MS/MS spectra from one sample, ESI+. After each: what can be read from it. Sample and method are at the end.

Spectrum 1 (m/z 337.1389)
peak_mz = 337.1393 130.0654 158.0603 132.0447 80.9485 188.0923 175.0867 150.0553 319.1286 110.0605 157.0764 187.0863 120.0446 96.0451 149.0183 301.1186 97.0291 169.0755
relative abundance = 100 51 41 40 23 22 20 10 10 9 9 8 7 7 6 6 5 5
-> Ion formula probably C16H21N2O6+. Confidence 0.66. tR 0.5 min.
Peaks: 96.0451: C5H6NO+ | 97.0291: C5H5O2+ | 110.0605: C6H8NO+ | 120.0446: C7H6NO+ | 130.0654: C9H8N+ | 132.0447: C8H6NO+ | 150.0553: C8H8NO2+ (C8H13NO4 lost) | 157.0764: C10H9N2+ (C6H12O6 lost) | 158.0603: C10H8NO+ (C6H13NO5 lost) | 175.0867: C10H11N2O+ (C6H10O5 lost) | 188.0923: C8H14NO4+ (C8H7NO2 lost) | 301.1186: C16H17N2O4+ (2 H2O lost) | 337.1393: C16H21N2O6+ precursor

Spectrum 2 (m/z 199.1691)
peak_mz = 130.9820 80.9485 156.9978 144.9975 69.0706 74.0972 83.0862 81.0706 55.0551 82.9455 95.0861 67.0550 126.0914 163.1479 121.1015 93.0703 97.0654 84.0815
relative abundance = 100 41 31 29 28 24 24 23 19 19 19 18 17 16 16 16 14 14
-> Fragments with one fitting formula: 97.0654 C6H9O+, 95.0861 C7H11+, 83.0862 C6H11+, 81.0706 C6H9+, 69.0706 C5H9+, 67.0550 C5H7+, 55.0551 C4H7+. tR 0.5 min.

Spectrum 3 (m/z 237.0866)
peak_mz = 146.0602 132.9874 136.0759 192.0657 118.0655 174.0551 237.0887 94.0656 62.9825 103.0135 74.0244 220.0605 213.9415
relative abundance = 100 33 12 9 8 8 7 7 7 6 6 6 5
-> Tentatively Formylkynurenine, NC(CC(=O)c1ccccc1NC=O)C(=O)O (C11H12N2O4, [M+H]+). This scan alone may not settle the call. Confidence 0.54. tR 0.5 min.
Peaks: 74.0244: C2H4NO2+ (C9H9NO2 lost) | 94.0656: C6H8N+ (C5H5NO4 lost) | 103.0135: C2H3N2O3+ (C9H10O lost) | 118.0655: C8H8N+ (C3H5NO4 lost) | 136.0759: C8H10NO+ (C3H3NO3 lost) | 146.0602: C9H8NO+ (C2H5NO3 lost) | 174.0551: C10H8NO2+ (CH5NO2 lost) | 192.0657: C10H10NO3+ (CH3NO lost) | 220.0605: C11H10NO4+ (NH3 lost) | 237.0887: C11H13N2O4+ precursor
Structure candidates for C11H12N2O4 [M+H]+, most likely first: Formylkynurenine, NC(CC(=O)c1ccccc1NC=O)C(=O)O (54%) | other (46%)

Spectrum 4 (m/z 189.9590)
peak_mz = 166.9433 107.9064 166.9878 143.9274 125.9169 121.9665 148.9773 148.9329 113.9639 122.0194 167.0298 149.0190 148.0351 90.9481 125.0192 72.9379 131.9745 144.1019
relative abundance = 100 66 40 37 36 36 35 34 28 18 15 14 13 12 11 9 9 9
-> Likely inorganic or metal-containing ion. Confidence 0.80. tR 0.6 min.

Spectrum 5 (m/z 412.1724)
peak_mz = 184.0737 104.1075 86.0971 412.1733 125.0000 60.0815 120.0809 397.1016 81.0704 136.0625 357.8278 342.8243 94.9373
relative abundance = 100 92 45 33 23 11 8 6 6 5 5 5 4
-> Tentatively the lipid LPC 8:2;O2 (C16H30NO9P, [M+H]+). Confidence 0.62. tR 0.6 min.
Peaks: 60.0815: C3H10N+ | 81.0704: C6H9+ | 86.0971: C5H12N+ | 104.1075: C5H14NO+ | 120.0809: C8H10N+ | 125.0000: C2H6O4P+ | 184.0737: C5H15NO4P+ | 412.1733: C16H31NO9P+ precursor

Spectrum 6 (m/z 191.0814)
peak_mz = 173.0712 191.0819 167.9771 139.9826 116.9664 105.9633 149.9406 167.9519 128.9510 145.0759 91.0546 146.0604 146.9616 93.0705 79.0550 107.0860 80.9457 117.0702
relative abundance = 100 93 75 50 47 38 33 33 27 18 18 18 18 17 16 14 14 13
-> C10H11N2O2+; most likely C10H10N2O2 as [M+H]+. No structure assigned. Some main peaks are unassigned, so the spectrum may be mixed. tR 0.7 min.

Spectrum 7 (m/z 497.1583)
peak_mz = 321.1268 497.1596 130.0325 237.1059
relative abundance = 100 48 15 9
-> Tentative formulas, best first: C22H29N2O9S+ (score 0.35, explains 100%). tR 0.8 min.

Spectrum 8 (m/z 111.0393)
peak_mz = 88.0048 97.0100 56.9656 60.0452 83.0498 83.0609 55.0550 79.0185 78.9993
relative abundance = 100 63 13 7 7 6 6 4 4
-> Fragments with one fitting formula: 60.0452 C2H6NO+. tR 0.9 min.

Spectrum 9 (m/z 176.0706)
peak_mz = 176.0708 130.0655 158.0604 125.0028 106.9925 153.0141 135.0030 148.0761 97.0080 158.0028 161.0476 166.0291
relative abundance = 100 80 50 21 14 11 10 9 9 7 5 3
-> C10H10NO2+; most likely C10H9NO2 as [M+H]+. No structure assigned. This scan alone may not settle the call. Confidence 0.84. tR 1.0 min.
Peaks: 130.0655: C9H8N+ (CH2O2 lost) | 148.0761: C9H10NO+ (CO lost) | 158.0604: C10H8NO+ (H2O lost) | 176.0708: C10H10NO2+ precursor
Structure candidates for C10H9NO2 [M+H]+, most likely first: Indole-3-acetic acid, O=C(O)Cc1c[nH]c2ccccc12 (10%) | 7-hydroxy-4-methyl-1H-quinolin-2-one, Cc1cc(=O)[nH]c2cc(O)ccc12 (4%) | other (86%)

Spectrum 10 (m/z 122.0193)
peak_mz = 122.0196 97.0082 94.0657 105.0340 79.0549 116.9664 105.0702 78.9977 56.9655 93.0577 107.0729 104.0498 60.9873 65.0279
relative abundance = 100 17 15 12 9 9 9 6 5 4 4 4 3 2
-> Not annotated. tR 1.1 min.

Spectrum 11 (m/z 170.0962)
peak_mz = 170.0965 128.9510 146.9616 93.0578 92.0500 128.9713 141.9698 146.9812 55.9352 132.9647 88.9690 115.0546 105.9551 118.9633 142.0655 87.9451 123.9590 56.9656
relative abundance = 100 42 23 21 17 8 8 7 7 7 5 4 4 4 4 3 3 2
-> Ion formula C12H12N+; adduct and structure open. tR 1.1 min.

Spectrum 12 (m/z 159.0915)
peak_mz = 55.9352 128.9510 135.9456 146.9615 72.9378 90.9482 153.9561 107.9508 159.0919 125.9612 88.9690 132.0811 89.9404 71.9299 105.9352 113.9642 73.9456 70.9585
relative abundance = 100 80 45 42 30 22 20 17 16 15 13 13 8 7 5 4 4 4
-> Likely inorganic or metal-containing ion. Confidence 0.80. tR 1.1 min.

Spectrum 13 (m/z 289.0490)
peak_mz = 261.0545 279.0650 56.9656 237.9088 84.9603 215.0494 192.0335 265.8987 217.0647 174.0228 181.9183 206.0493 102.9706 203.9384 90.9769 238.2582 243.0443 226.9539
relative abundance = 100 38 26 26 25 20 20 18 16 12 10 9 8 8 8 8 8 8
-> Neutral losses: CO to 261.0545, C2H2O3 to 215.0494. tR 1.1 min.

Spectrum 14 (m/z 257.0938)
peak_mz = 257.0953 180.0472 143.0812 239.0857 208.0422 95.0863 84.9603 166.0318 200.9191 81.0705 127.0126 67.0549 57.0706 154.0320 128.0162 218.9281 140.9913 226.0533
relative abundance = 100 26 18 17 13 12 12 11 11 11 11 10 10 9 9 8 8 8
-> Reads as iron adduct ion (FeC10H21N2O2+). Confidence 0.72. tR 1.2 min.

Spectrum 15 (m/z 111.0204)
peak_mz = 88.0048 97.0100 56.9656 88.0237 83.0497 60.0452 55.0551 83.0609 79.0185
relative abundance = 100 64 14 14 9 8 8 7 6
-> Not annotated. tR 1.2 min.

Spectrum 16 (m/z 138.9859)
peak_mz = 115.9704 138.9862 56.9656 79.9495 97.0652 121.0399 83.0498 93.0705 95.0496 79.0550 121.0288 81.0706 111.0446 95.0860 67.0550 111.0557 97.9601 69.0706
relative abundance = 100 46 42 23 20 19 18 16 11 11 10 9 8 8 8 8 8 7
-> Unknown. tR 1.5 min.

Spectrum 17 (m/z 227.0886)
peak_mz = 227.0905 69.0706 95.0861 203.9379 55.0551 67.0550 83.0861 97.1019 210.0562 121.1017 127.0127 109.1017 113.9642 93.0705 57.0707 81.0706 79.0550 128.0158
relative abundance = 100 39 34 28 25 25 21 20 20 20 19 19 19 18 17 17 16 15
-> Fragments with one fitting formula: 97.1019 C7H13+, 95.0861 C7H11+, 83.0861 C6H11+, 81.0706 C6H9+, 69.0706 C5H9+, 67.0550 C5H7+, 57.0707 C4H9+, 55.0551 C4H7+. tR 1.5 min.

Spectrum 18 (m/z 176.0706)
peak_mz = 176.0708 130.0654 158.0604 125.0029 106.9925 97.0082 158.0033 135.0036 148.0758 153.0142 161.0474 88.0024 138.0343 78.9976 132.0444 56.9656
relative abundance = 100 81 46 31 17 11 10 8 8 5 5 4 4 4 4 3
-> C10H10NO2+; most likely C10H9NO2 as [M+H]+. No structure assigned. This scan alone may not settle the call. Confidence 0.89. tR 1.5 min.
Peaks: 130.0654: C9H8N+ (CH2O2 lost) | 132.0444: C8H6NO+ (C2H4O lost) | 148.0758: C9H10NO+ (CO lost) | 158.0604: C10H8NO+ (H2O lost) | 176.0708: C10H10NO2+ precursor

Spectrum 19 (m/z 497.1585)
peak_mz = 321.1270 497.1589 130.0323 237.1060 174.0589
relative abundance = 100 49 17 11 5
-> Tentative formulas, best first: C22H29N2O9S+ (score 0.27, explains 100%). tR 1.7 min.

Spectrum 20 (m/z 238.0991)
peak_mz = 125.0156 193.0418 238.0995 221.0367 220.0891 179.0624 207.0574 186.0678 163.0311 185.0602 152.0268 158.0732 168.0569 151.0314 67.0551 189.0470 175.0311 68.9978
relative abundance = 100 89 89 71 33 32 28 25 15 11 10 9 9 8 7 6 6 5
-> Likely Ketamine, CNC1(c2ccccc2Cl)CCCCC1=O (C13H16ClNO, [M+H]+). Likely class: Benzene and substituted derivatives. Confidence 0.79. tR 1.8 min.
Peaks: 67.0551: C5H7+ (C8H10ClNO lost) | 125.0156: C7H6Cl+ chlorobenzyl | 151.0314: C9H8Cl+ (C4H9NO lost) | 152.0268: C8H7ClN+ (C5H10O lost) | 158.0732: C8H13ClN+ (C5H4O lost) | 163.0311: C10H8Cl+ (C3H9NO lost) | 175.0311: C11H8Cl+ (C2H9NO lost) | 179.0624: C11H12Cl+ (C2H5NO lost) | 185.0602: C9H12ClNO+• | 189.0470: C12H10Cl+ (CH7NO lost) | 193.0418: C11H10ClO+ (C2H7N lost) | 207.0574: C12H12ClO+ (CH5N lost) | 220.0891: C13H15ClN+ (H2O lost) | 238.0995: C13H17ClNO+ precursor
Structure candidates for C13H16ClNO [M+H]+, most likely first: Ketamine, CNC1(c2ccccc2Cl)CCCCC1=O (79%) | 1-(2-chlorophenyl)-2-methyliminocyclohexan-1-ol, CN=C1CCCCC1(O)c1ccccc1Cl (9%) | other (12%)

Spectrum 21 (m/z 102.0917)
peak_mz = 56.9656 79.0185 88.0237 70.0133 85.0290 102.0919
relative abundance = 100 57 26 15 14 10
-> Ion formula probably C5H12NO+. May be an in-source fragment. Some main peaks are unassigned, so the spectrum may be mixed. tR 1.8 min.

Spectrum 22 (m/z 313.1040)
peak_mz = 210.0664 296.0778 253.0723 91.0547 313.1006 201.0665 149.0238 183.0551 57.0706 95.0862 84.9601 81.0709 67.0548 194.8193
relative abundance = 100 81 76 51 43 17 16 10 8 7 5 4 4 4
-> Ion formula probably C14H13N6O3+. Confidence 0.70. tR 2.0 min.
Peaks: 67.0548: C5H7+ | 81.0709: C6H9+ | 91.0547: C7H7+ | 149.0238: C8H5O3+ (C6H8N6 lost) | 201.0665: C11H9N2O2+ (C3H4N4O lost) | 210.0664: C12H8N3O+ (C2H5N3O2 lost) | 253.0723: C13H9N4O2+ (CH4N2O lost) | 296.0778: C14H10N5O3+ (NH3 lost)

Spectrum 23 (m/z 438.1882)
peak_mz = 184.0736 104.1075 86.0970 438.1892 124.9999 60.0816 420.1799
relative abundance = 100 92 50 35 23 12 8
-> Tentative formulas, best first: C18H33NO9P+ (score 0.65, explains 89%); C23H29NNaO6+ (score 0.28, explains 93%). The first would be C18H32NO9P as [M+H]+. Assuming C18H33NO9P+: assigned ions: 420.1799 C18H31NO8P+, 184.0736 C5H15NO4P+, 124.9999 C2H6O4P+, 104.1075 C5H14NO+, 86.0970 C5H12N+, 60.0816 C3H10N+. tR 2.0 min.

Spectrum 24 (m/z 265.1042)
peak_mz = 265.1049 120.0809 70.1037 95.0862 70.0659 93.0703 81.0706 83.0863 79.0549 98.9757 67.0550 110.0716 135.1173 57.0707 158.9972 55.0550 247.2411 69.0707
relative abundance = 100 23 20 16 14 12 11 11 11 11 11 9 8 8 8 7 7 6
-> Fragments with one fitting formula: 135.1173 C10H15+, 120.0809 C8H10N+, 110.0716 C5H8N3+, 95.0862 C7H11+, 93.0703 C7H9+, 83.0863 C6H11+, 81.0706 C6H9+, 79.0549 C6H7+, 70.0659 C4H8N+, 69.0707 C5H9+, 67.0550 C5H7+, 57.0707 C4H9+, 55.0550 C4H7+. tR 2.0 min.

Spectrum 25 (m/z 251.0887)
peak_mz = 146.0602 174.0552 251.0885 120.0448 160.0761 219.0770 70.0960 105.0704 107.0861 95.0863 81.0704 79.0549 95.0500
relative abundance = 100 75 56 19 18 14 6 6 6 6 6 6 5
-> Fragments with one fitting formula: 107.0861 C8H11+, 105.0704 C8H9+, 95.0863 C7H11+, 81.0704 C6H9+, 79.0549 C6H7+. tR 2.0 min.

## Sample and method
Organism: Mus musculus
Acquired on: Q Exactive Plus
Study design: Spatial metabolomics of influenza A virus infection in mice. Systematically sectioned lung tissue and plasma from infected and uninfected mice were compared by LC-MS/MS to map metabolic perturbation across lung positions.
Sample metadata: health: influenza; treatment: influenza A virus infection; method: C8 reverse phase, positive polarity, ddMS2, Q Exactive Plus; latitude and longitude as deposited: 35.19 N, 97.44 W; extract: methanol-water then dichloromethane-methanol; material: plasma
Dataset: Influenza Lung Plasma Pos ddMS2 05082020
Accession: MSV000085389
